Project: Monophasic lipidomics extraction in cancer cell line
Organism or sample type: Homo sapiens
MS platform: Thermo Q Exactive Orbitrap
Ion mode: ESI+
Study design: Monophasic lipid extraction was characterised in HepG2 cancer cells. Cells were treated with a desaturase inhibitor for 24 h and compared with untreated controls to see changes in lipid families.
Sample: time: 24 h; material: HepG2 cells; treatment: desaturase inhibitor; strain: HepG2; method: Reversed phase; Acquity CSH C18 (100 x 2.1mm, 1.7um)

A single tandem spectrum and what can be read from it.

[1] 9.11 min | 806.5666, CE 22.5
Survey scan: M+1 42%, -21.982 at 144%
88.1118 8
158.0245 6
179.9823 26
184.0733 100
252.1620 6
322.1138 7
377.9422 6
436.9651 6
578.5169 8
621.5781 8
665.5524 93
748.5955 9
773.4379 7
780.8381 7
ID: Fragment formulas: 665.5524 C44H73O4+, 578.5169 C36H68NO4+, 184.0733 C5H15NO4P+. Tentative composition C46H81NO8P+. Estimated probability 0.61.
